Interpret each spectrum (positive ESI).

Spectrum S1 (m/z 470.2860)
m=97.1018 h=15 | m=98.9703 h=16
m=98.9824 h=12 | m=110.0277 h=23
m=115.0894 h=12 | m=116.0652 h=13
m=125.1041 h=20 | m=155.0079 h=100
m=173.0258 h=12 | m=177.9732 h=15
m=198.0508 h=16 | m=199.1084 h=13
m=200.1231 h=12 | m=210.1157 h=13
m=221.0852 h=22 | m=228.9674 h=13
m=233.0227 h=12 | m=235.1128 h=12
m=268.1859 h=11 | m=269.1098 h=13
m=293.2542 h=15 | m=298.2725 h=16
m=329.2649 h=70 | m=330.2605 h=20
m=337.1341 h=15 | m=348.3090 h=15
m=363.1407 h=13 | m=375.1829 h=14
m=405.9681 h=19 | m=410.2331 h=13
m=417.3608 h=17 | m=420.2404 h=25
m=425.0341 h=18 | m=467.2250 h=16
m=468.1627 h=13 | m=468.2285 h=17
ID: Precursor loses C2H8NO4P to 329.2649. Low-mass fragments fit 97.1018 C7H13+. No formula scored well. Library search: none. RT = 5.6 min

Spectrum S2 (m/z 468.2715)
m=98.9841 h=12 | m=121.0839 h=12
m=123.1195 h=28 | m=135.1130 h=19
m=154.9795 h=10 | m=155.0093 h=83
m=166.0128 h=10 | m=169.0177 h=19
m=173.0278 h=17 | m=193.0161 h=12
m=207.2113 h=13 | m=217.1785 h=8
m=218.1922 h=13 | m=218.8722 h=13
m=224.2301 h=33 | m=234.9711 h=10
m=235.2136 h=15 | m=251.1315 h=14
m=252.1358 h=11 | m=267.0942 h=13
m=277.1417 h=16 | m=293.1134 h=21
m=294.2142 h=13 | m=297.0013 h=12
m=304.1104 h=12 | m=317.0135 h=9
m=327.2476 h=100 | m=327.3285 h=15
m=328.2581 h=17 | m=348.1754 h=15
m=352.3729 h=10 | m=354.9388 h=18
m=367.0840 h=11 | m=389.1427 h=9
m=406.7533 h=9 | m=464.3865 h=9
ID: Best ion formula, uncertain: C21H43NO8P+. RT = 5.2 min

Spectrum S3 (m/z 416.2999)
m=95.0448 h=9 | m=101.0209 h=13
m=109.0286 h=21 C6H5O2+ | m=110.1471 h=4
m=112.0408 h=15 | m=126.0529 h=10
m=127.0340 h=14 | m=133.0571 h=8
m=135.1213 h=10 | m=136.0709 h=12
m=136.9363 h=10 | m=144.0642 h=100 C6H10NO3+
m=160.0625 h=14 | m=167.1656 h=13
m=191.1716 h=11 | m=224.2375 h=24 C15H30N+
m=236.0144 h=8 | m=237.2277 h=8
m=270.2407 h=19 C16H32NO2+ | m=279.2379 h=8
m=281.2268 h=10 C21H29+ | m=294.2826 h=14
m=309.2099 h=9 | m=311.2925 h=8 C20H39O2+
m=311.9498 h=13 | m=314.0146 h=12
m=323.0960 h=8 | m=332.2122 h=8
m=332.2595 h=27 C21H34NO2+ (loss of CH8O4) | m=350.1917 h=9
m=350.2763 h=25 | m=401.3367 h=14
ID: Best ion formula, uncertain: C22H42NO6+. Confidence 0.84. RT = 5.1 min

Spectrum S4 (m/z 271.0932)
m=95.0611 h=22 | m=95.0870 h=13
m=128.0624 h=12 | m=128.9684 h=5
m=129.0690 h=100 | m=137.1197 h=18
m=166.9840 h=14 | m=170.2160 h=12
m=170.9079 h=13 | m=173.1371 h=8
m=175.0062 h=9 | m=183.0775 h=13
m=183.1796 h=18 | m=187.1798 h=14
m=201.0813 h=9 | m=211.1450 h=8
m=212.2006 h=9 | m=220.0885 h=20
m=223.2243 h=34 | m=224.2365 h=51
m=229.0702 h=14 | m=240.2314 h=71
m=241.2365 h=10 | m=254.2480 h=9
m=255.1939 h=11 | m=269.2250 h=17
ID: Best ion formula, uncertain: C14H16NaO4+. Much of the strong signal is not assigned to this ion. RT = 4.9 min

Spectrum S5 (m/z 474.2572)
m=97.1043 h=13 | m=98.1043 h=5
m=109.1001 h=13 C8H13+ | m=119.0432 h=12
m=120.9627 h=25 | m=122.1066 h=8
m=125.0954 h=7 C8H13O+ | m=133.0820 h=17
m=145.0207 h=10 | m=177.9905 h=12 C4H5NO5P+
m=193.0854 h=9 C11H13O3+ | m=199.1014 h=7
m=211.1527 h=11 | m=226.2597 h=10
m=227.2345 h=9 | m=237.2323 h=10
m=253.1929 h=8 | m=272.2514 h=6
m=276.9364 h=11 | m=306.9745 h=6
m=308.9325 h=8 | m=311.2574 h=100
m=312.2558 h=27 | m=322.1014 h=9 C10H22NNaO7P+
m=328.7853 h=10 | m=345.1180 h=8
m=352.2667 h=6 | m=385.2316 h=7 C17H38O7P+ (loss of C4H4NNa)
m=413.2133 h=10 | m=419.2069 h=7
m=429.1814 h=7 | m=431.2122 h=19 C19H37NaO7P+ (loss of C2H5N)
m=434.2265 h=7 | m=447.1862 h=16
m=451.1748 h=7 | m=474.2538 h=7 C21H42NNaO7P+ (precursor)
ID: A weak lead: LPE 16:1, C21H42NO7P, [M+Na]+. Confidence 0.58. RT = 5.5 min

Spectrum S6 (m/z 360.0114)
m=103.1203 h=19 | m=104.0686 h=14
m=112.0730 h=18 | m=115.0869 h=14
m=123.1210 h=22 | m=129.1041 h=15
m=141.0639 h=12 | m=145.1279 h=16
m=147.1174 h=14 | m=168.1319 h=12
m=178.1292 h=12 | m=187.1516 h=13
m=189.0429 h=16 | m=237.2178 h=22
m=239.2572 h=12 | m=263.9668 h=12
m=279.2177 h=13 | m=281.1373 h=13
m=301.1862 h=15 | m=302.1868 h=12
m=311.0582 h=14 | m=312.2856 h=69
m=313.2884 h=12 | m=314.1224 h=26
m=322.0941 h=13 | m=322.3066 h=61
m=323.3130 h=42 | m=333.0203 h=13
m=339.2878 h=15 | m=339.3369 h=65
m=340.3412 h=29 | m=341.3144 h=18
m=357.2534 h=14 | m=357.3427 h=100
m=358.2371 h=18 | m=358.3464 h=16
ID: Low-mass fragments fit 147.1174 C11H15+, 115.0869 C5H11N2O+. No formula scored well. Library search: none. RT = 5.5 min

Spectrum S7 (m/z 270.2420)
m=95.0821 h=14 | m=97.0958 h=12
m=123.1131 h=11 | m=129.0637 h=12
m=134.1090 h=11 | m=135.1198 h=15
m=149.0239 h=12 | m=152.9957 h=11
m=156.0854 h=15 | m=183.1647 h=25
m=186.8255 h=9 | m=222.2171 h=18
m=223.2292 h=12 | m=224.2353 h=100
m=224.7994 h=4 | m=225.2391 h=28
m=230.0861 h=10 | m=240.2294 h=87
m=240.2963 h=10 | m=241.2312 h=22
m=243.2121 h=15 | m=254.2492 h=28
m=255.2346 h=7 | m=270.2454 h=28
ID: Ion C16H32NO2+, likely [M+H]+ of C16H31NO2; structure open. RT = 4.9 min

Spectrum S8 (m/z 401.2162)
m=101.0587 h=25 C5H9O2+ | m=111.0459 h=26
m=113.0563 h=9 | m=129.0573 h=11
m=130.0560 h=9 | m=133.9673 h=6
m=151.0878 h=5 | m=155.0700 h=100 C8H11O3+
m=166.9997 h=5 | m=173.0802 h=66 C8H13O4+
m=174.0896 h=7 | m=183.1089 h=4
m=193.9212 h=4 | m=209.1173 h=3
m=211.1359 h=4 | m=212.0511 h=6
m=217.1695 h=4 | m=218.9985 h=3
m=225.1093 h=4 | m=226.2513 h=3
m=246.8862 h=4 | m=255.1551 h=4
m=256.1014 h=4 | m=260.1262 h=3
m=273.1697 h=4 C14H25O5+ | m=286.2019 h=5
m=298.1562 h=4 | m=303.1824 h=4
m=309.0239 h=4 | m=315.2166 h=4 C17H31O5+ (loss of C3H2O3)
m=320.2316 h=5 | m=343.2208 h=4
m=379.0341 h=3 | m=387.1832 h=5
m=398.3562 h=4 | m=401.2190 h=13 C20H33O8+ (precursor)
ID: Best ion formula, uncertain: C20H33O8+. Confidence 0.58. RT = 5.5 min

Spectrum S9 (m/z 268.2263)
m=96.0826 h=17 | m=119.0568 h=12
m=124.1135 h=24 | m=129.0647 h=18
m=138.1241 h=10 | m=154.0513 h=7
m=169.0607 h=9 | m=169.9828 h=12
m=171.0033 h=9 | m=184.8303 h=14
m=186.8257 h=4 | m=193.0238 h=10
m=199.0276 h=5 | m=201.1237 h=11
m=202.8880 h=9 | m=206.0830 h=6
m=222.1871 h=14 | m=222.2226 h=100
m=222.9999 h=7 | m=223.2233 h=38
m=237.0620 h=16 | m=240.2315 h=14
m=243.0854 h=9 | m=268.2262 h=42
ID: Composition C16H30NO2+; not identified further. RT = 4.9 min

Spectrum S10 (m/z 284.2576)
m=95.0850 h=14 C7H11+ | m=97.0992 h=7
m=109.0997 h=6 C8H13+ | m=238.2523 h=100 C16H32N+ (loss of CH2O2)
m=239.2558 h=25 | m=240.2557 h=3
m=284.2616 h=4
ID: Best ion formula, uncertain: C17H34NO2+. A better scan would help confirm this. Confidence 0.89. RT = 5.4 min

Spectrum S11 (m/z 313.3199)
m=103.1239 h=11 C5H15N2+ | m=106.0734 h=11
m=125.0164 h=6 | m=130.0673 h=6
m=132.0885 h=8 | m=135.1027 h=6
m=136.9272 h=8 | m=167.9958 h=7
m=168.9838 h=8 | m=170.0514 h=6
m=184.0687 h=6 | m=188.9190 h=5
m=192.1271 h=5 | m=193.1882 h=5
m=202.9078 h=7 | m=211.2078 h=9
m=226.2514 h=62 C15H32N+ (loss of C4H9NO) | m=227.2530 h=12
m=228.2320 h=16 C14H30NO+ (loss of C5H11N) | m=239.1391 h=6
m=249.2144 h=7 | m=268.2644 h=100 C17H34NO+ (loss of C2H7N)
m=269.2679 h=25 | m=270.2767 h=6 C17H36NO+ (loss of C2H5N)
m=270.8843 h=10 | m=277.1839 h=5
m=282.0538 h=6 | m=296.2903 h=4
m=297.3028 h=3 | m=311.2551 h=8
m=313.3197 h=27 C19H41N2O+ (precursor)
ID: Best ion formula, uncertain: C19H41N2O+. Confidence 0.63. RT = 5.5 min

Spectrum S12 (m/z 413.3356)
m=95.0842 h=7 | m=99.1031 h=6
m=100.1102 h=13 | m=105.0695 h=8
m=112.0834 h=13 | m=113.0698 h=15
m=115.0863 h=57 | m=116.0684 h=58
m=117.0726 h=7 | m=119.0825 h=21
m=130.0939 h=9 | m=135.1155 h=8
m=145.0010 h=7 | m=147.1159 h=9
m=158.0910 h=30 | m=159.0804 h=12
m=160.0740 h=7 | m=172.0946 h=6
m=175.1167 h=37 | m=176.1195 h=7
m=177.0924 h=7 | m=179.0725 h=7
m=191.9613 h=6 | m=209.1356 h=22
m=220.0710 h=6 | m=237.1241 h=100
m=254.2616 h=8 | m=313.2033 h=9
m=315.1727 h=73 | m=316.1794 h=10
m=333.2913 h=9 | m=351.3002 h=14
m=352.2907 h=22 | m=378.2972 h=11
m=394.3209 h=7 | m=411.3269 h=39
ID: Best ion formula, uncertain: C23H45N2O4+. A better scan would help confirm this. Much of the strong signal is not assigned to this ion. RT = 5.5 min

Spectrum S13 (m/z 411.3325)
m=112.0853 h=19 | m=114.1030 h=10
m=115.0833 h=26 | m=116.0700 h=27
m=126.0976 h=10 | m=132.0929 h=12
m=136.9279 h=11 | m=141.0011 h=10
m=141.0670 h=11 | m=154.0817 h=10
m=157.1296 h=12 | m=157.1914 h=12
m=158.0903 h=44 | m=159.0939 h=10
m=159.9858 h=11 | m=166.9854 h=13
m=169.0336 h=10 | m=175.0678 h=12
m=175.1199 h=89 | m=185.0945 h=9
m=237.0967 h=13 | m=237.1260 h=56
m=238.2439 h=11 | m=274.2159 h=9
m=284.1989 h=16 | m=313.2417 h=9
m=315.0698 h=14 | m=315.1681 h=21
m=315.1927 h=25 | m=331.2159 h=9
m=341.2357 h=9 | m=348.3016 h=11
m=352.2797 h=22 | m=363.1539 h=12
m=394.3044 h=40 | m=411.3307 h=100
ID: Composition C22H43N4O3+; not identified further. RT = 5.6 min

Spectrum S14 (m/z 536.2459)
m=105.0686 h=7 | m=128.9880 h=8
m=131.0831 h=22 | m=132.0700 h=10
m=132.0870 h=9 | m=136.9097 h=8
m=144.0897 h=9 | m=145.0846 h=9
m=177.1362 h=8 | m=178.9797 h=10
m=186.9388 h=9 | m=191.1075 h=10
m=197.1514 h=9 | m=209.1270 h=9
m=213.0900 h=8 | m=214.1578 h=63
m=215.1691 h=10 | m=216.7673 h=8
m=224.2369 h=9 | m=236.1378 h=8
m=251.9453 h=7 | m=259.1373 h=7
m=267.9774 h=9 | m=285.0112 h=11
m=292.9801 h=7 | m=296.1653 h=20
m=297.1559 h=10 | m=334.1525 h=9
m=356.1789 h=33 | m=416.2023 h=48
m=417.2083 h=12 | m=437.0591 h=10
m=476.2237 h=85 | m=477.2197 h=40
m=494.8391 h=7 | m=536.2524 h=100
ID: Precursor loses C2H4O2 to 476.2237. No formula scored well. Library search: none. RT = 5.3 min

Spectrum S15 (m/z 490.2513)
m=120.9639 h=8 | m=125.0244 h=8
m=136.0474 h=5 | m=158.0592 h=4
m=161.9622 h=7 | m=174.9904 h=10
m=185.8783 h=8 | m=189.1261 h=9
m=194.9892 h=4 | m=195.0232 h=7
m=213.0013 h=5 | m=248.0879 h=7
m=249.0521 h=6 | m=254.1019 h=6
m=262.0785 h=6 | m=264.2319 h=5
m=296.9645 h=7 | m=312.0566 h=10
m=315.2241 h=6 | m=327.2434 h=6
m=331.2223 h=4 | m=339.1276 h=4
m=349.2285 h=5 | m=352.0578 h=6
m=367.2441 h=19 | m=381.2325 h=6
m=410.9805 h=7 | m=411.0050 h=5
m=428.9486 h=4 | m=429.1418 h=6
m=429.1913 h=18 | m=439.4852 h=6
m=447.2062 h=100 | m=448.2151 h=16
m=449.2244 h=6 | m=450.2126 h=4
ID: Best ion formula, uncertain: C21H42NNaO8P+. Much of the strong signal is not assigned to this ion. RT = 5.2 min

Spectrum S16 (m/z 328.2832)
m=112.9297 h=3 | m=116.0622 h=13
m=136.9288 h=6 | m=155.1451 h=6
m=169.1087 h=6 | m=179.9882 h=6
m=184.1685 h=5 C11H22NO+ | m=205.8941 h=8
m=211.1540 h=9 | m=228.1324 h=6
m=244.9019 h=7 | m=249.2173 h=7
m=251.1622 h=7 | m=263.1997 h=7
m=268.2619 h=100 C17H34NO+ (loss of C2H4O2) | m=268.8750 h=3
m=269.2610 h=26 | m=269.9993 h=5
m=285.2760 h=4 C18H37O2+ (loss of HNCO) | m=290.0753 h=7
m=326.2184 h=4 | m=328.2801 h=14 C19H38NO3+ (precursor)
ID: Best ion formula, uncertain: C19H38NO3+. Confidence 0.79. RT = 5.4 min

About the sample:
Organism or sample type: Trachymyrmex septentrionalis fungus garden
Acquired on: maXis
This injection: extract: DCM:MeOH 2:1; material: fungus garden; method: C18 UHPLC, maXis Q-TOF ESI
Study: 20180213 NSF FGA metadata MassIVE
